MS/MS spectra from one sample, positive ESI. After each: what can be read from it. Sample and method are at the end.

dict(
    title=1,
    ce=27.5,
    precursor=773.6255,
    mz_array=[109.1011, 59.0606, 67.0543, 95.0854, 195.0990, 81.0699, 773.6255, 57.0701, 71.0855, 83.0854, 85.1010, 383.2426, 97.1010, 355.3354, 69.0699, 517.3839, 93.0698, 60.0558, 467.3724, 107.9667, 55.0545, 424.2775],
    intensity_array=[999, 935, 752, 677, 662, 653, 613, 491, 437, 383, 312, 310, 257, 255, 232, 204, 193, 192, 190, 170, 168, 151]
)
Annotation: By mass alone: 109.1011 C8H13+, 97.1010 C7H13+, 95.0854 C7H11+, 93.0698 C7H9+, 85.1010 C6H13+, 83.0854 C6H11+, 81.0699 C6H9+, 71.0855 C5H11+, 69.0699 C5H9+, 67.0543 C5H7+, 59.0606 C2H7N2+, 57.0701 C4H9+, 55.0545 C4H7+. No formula scored well. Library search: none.

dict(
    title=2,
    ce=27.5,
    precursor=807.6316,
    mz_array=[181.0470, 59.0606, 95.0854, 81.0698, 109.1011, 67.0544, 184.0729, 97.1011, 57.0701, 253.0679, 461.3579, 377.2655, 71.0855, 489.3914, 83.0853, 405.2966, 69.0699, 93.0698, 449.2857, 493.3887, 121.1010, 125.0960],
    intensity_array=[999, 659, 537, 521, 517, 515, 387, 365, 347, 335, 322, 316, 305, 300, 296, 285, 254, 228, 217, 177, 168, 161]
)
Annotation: By mass alone: 125.0960 C8H13O+, 109.1011 C8H13+, 97.1011 C7H13+, 95.0854 C7H11+, 93.0698 C7H9+, 83.0853 C6H11+, 81.0698 C6H9+, 71.0855 C5H11+, 69.0699 C5H9+, 67.0544 C5H7+, 59.0606 C2H7N2+, 57.0701 C4H9+. No formula scored well. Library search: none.

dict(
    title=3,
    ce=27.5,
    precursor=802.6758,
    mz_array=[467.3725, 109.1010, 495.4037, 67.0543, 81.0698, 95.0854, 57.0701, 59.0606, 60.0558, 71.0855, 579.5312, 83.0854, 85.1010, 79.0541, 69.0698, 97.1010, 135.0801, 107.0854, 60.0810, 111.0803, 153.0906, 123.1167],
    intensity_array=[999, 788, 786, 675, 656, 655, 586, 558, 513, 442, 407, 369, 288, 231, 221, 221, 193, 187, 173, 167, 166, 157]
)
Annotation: By mass alone: 135.0801 C9H11O+, 111.0803 C7H11O+, 109.1010 C8H13+, 107.0854 C8H11+, 97.1010 C7H13+, 95.0854 C7H11+, 85.1010 C6H13+, 83.0854 C6H11+, 81.0698 C6H9+, 79.0541 C6H7+, 71.0855 C5H11+, 69.0698 C5H9+, 67.0543 C5H7+, 60.0810 C3H10N+, 59.0606 C2H7N2+, 57.0701 C4H9+. No formula scored well. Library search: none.

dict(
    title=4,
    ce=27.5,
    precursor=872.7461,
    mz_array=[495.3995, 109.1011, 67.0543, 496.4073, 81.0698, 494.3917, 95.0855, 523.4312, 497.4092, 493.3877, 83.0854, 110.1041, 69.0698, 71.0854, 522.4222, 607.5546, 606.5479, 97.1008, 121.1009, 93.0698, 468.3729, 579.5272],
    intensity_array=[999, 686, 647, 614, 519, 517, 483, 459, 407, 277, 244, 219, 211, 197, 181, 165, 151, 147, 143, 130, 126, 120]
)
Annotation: By mass alone: 109.1011 C8H13+, 97.1008 C7H13+, 95.0855 C7H11+, 93.0698 C7H9+, 83.0854 C6H11+, 81.0698 C6H9+, 71.0854 C5H11+, 69.0698 C5H9+, 67.0543 C5H7+. No formula scored well. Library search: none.

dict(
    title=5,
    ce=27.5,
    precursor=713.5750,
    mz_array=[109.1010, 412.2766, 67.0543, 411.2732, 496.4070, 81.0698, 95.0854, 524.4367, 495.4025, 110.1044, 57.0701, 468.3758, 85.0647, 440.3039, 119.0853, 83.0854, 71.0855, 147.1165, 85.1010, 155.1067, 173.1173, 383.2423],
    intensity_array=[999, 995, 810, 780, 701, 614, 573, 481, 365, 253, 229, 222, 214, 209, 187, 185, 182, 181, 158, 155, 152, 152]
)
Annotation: By mass alone: 173.1173 C9H17O3+, 155.1067 C9H15O2+, 147.1165 C11H15+, 119.0853 C9H11+, 109.1010 C8H13+, 95.0854 C7H11+, 85.1010 C6H13+, 85.0647 C5H9O+, 83.0854 C6H11+, 81.0698 C6H9+, 71.0855 C5H11+, 67.0543 C5H7+, 57.0701 C4H9+. No formula scored well. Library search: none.

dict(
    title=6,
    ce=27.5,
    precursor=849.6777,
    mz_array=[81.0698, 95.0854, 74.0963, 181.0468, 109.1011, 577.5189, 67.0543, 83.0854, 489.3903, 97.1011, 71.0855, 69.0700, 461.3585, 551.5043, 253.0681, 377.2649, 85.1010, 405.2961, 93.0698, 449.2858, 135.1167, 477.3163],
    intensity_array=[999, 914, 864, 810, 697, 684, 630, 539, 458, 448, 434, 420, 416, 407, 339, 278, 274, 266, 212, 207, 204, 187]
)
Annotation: By mass alone: 135.1167 C10H15+, 109.1011 C8H13+, 97.1011 C7H13+, 95.0854 C7H11+, 93.0698 C7H9+, 85.1010 C6H13+, 83.0854 C6H11+, 81.0698 C6H9+, 74.0963 C4H12N+, 71.0855 C5H11+, 69.0700 C5H9+, 67.0543 C5H7+. No formula scored well. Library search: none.

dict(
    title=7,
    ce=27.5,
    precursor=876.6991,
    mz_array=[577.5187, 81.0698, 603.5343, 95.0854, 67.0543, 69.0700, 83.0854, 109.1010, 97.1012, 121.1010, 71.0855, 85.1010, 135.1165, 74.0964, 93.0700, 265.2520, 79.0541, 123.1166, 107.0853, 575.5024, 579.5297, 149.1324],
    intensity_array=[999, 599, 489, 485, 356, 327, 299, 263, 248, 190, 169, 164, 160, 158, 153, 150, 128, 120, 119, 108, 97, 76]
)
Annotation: By mass alone: 149.1324 C11H17+, 135.1165 C10H15+, 109.1010 C8H13+, 107.0853 C8H11+, 97.1012 C7H13+, 95.0854 C7H11+, 93.0700 C7H9+, 85.1010 C6H13+, 83.0854 C6H11+, 81.0698 C6H9+, 79.0541 C6H7+, 74.0964 C4H12N+, 71.0855 C5H11+, 69.0700 C5H9+, 67.0543 C5H7+. No formula scored well. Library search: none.

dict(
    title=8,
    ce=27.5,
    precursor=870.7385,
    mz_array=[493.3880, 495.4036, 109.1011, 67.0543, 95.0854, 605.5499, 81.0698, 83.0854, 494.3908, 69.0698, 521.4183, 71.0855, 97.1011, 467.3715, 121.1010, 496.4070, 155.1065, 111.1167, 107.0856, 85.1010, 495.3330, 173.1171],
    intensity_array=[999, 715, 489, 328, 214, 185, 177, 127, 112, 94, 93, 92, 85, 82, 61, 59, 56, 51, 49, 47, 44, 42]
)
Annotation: By mass alone: 155.1065 C9H15O2+, 111.1167 C8H15+, 109.1011 C8H13+, 97.1011 C7H13+, 95.0854 C7H11+, 83.0854 C6H11+, 81.0698 C6H9+, 71.0855 C5H11+, 69.0698 C5H9+, 67.0543 C5H7+. No formula scored well. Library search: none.

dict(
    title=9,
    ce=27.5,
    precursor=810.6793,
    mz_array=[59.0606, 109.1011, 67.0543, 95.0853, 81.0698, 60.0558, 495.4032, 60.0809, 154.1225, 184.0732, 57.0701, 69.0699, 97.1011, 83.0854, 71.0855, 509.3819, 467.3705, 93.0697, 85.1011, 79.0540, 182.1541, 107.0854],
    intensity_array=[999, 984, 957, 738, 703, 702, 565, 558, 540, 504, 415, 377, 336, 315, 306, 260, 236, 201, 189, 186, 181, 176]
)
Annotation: By mass alone: 154.1225 C9H16NO+, 109.1011 C8H13+, 107.0854 C8H11+, 97.1011 C7H13+, 95.0853 C7H11+, 93.0697 C7H9+, 85.1011 C6H13+, 83.0854 C6H11+, 81.0698 C6H9+, 79.0540 C6H7+, 71.0855 C5H11+, 69.0699 C5H9+, 67.0543 C5H7+, 60.0809 C3H10N+, 59.0606 C2H7N2+, 57.0701 C4H9+. No formula scored well. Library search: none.

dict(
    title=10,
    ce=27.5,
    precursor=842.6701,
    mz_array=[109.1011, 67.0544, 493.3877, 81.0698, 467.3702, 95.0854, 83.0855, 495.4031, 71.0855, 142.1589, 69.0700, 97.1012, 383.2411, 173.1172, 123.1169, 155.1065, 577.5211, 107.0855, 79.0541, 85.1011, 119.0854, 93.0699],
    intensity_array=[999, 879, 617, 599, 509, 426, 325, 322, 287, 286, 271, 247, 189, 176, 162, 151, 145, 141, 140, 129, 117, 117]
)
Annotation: By mass alone: 173.1172 C9H17O3+, 155.1065 C9H15O2+, 142.1589 C9H20N+, 119.0854 C9H11+, 109.1011 C8H13+, 107.0855 C8H11+, 97.1012 C7H13+, 95.0854 C7H11+, 93.0699 C7H9+, 85.1011 C6H13+, 83.0855 C6H11+, 81.0698 C6H9+, 79.0541 C6H7+, 71.0855 C5H11+, 69.0700 C5H9+, 67.0544 C5H7+. No formula scored well. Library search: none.

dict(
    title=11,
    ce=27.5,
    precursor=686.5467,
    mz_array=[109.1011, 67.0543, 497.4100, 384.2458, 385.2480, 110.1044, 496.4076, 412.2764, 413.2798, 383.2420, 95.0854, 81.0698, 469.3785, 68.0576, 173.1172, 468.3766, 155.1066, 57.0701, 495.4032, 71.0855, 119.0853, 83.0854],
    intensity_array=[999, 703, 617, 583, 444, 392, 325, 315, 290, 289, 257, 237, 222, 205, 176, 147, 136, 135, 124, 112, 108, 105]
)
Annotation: By mass alone: 173.1172 C9H17O3+, 155.1066 C9H15O2+, 119.0853 C9H11+, 109.1011 C8H13+, 95.0854 C7H11+, 83.0854 C6H11+, 81.0698 C6H9+, 71.0855 C5H11+, 67.0543 C5H7+, 57.0701 C4H9+. No formula scored well. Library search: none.

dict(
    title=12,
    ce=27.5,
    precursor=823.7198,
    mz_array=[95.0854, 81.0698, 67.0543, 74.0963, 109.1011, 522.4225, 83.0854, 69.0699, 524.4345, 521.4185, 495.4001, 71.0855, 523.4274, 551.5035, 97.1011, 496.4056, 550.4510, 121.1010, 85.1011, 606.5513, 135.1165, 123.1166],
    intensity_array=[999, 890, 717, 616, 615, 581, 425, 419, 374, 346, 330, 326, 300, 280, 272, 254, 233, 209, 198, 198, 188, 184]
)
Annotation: By mass alone: 135.1165 C10H15+, 109.1011 C8H13+, 97.1011 C7H13+, 95.0854 C7H11+, 85.1011 C6H13+, 83.0854 C6H11+, 81.0698 C6H9+, 74.0963 C4H12N+, 71.0855 C5H11+, 69.0699 C5H9+, 67.0543 C5H7+. No formula scored well. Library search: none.

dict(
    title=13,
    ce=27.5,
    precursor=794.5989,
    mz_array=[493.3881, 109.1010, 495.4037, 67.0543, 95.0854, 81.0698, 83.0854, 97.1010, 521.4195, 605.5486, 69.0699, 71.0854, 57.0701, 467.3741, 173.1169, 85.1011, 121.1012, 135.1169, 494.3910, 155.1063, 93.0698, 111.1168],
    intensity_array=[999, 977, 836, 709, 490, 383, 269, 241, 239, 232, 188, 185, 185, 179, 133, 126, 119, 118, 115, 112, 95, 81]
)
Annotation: By mass alone: 173.1169 C9H17O3+, 155.1063 C9H15O2+, 135.1169 C10H15+, 111.1168 C8H15+, 109.1010 C8H13+, 97.1010 C7H13+, 95.0854 C7H11+, 93.0698 C7H9+, 85.1011 C6H13+, 83.0854 C6H11+, 81.0698 C6H9+, 71.0854 C5H11+, 69.0699 C5H9+, 67.0543 C5H7+, 57.0701 C4H9+. No formula scored well. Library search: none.

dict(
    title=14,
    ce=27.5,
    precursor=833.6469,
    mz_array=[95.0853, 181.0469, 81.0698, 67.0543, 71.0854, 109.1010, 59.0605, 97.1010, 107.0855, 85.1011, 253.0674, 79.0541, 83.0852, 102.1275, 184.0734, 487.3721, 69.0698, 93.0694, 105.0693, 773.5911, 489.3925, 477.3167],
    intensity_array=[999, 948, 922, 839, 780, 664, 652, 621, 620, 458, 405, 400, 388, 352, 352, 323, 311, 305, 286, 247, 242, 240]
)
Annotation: By mass alone: 109.1010 C8H13+, 107.0855 C8H11+, 105.0693 C8H9+, 102.1275 C6H16N+, 97.1010 C7H13+, 95.0853 C7H11+, 93.0694 C7H9+, 85.1011 C6H13+, 83.0852 C6H11+, 81.0698 C6H9+, 79.0541 C6H7+, 71.0854 C5H11+, 69.0698 C5H9+, 67.0543 C5H7+, 59.0605 C2H7N2+. No formula scored well. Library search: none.

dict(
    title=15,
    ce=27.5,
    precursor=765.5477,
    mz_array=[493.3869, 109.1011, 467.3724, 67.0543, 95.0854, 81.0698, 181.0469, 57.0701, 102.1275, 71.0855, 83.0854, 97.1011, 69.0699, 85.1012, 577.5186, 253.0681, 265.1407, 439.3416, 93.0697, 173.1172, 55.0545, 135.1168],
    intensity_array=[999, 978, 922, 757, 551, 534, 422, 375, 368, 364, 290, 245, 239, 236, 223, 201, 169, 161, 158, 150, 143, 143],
    assignment=["", "C8H13+", "C28H51O5+", "C5H7+", "C7H11+", "C6H9+", "C7H10NaO4+", "C4H9+", "", "C5H11+", "C6H11+", "C7H13+", "C5H9+", "C6H13+", "C37H69O4+", "C10H14NaO6+", "C13H22NaO4+", "C26H47O5+", "C7H9+", "C9H17O3+", "C4H7+", "C10H15+"]
)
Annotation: Ion C42H78NaO10+, likely [M+Na]+ of C42H78O10; structure open. This ion alone may not settle the call. (p = 0.87).

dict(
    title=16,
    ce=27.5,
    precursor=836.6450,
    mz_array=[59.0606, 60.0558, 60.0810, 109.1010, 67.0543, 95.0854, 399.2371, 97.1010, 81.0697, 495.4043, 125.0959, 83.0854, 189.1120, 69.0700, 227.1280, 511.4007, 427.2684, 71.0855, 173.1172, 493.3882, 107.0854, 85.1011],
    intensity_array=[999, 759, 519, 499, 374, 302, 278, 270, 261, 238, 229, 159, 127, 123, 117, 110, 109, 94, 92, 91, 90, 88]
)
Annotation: By mass alone: 173.1172 C9H17O3+, 125.0959 C8H13O+, 109.1010 C8H13+, 107.0854 C8H11+, 97.1010 C7H13+, 95.0854 C7H11+, 85.1011 C6H13+, 83.0854 C6H11+, 81.0697 C6H9+, 71.0855 C5H11+, 69.0700 C5H9+, 67.0543 C5H7+, 60.0810 C3H10N+, 59.0606 C2H7N2+. No formula scored well. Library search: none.

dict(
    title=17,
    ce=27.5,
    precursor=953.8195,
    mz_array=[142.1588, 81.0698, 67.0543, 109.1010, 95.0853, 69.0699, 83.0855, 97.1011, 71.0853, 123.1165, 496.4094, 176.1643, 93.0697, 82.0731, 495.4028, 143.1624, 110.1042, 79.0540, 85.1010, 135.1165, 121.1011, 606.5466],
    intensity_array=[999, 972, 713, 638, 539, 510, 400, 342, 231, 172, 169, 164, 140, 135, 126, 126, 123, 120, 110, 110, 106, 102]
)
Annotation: By mass alone: 142.1588 C9H20N+, 135.1165 C10H15+, 109.1010 C8H13+, 97.1011 C7H13+, 95.0853 C7H11+, 93.0697 C7H9+, 85.1010 C6H13+, 83.0855 C6H11+, 81.0698 C6H9+, 79.0540 C6H7+, 71.0853 C5H11+, 69.0699 C5H9+, 67.0543 C5H7+. No formula scored well. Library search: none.

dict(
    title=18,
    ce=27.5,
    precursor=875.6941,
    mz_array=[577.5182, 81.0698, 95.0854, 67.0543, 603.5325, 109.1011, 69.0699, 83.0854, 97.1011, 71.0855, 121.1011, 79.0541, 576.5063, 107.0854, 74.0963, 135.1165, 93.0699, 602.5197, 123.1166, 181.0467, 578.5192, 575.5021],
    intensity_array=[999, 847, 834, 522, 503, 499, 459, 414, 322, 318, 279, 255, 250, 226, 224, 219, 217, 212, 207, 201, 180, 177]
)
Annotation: By mass alone: 135.1165 C10H15+, 109.1011 C8H13+, 107.0854 C8H11+, 97.1011 C7H13+, 95.0854 C7H11+, 93.0699 C7H9+, 83.0854 C6H11+, 81.0698 C6H9+, 79.0541 C6H7+, 74.0963 C4H12N+, 71.0855 C5H11+, 69.0699 C5H9+, 67.0543 C5H7+. No formula scored well. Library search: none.

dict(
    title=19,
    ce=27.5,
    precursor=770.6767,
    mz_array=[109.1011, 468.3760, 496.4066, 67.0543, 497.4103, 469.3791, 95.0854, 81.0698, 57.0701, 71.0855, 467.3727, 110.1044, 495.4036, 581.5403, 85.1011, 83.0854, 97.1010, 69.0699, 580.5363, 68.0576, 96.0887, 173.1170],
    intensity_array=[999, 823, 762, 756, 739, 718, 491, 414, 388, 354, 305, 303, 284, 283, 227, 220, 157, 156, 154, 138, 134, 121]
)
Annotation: By mass alone: 173.1170 C9H17O3+, 109.1011 C8H13+, 97.1010 C7H13+, 95.0854 C7H11+, 85.1011 C6H13+, 83.0854 C6H11+, 81.0698 C6H9+, 71.0855 C5H11+, 69.0699 C5H9+, 67.0543 C5H7+, 57.0701 C4H9+. No formula scored well. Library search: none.

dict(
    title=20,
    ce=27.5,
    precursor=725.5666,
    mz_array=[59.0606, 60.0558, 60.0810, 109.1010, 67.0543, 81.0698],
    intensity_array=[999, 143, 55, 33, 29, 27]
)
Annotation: By mass alone: 60.0810 C3H10N+, 59.0606 C2H7N2+. No formula scored well. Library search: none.

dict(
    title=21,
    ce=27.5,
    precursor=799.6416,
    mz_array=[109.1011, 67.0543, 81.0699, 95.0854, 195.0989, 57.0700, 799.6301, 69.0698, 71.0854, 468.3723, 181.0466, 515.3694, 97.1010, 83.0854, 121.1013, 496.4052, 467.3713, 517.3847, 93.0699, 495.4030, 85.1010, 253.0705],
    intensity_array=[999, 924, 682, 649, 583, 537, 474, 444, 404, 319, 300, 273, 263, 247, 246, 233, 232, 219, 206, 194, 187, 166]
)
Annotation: By mass alone: 109.1011 C8H13+, 97.1010 C7H13+, 95.0854 C7H11+, 93.0699 C7H9+, 85.1010 C6H13+, 83.0854 C6H11+, 81.0699 C6H9+, 71.0854 C5H11+, 69.0698 C5H9+, 67.0543 C5H7+, 57.0700 C4H9+. No formula scored well. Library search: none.

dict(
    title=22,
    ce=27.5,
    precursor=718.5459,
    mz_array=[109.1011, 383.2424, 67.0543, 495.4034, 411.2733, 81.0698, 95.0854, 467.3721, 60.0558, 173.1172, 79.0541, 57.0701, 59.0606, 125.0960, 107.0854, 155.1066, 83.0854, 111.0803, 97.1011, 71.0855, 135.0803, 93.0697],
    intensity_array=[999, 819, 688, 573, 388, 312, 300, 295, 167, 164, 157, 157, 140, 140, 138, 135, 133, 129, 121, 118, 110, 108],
    assignment=["C8H13+", "C21H35O6+", "C5H7+", "C30H55O5+", "", "C6H9+", "C7H11+", "C28H51O5+", "", "C9H17O3+", "C6H7+", "C4H9+", "", "C8H13O+", "C8H11+", "C9H15O2+", "C6H11+", "C7H11O+", "C7H13+", "C5H11+", "C9H11O+", "C7H9+"]
)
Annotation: Best ion formula, uncertain: C39H76NO10+. (p = 0.68).
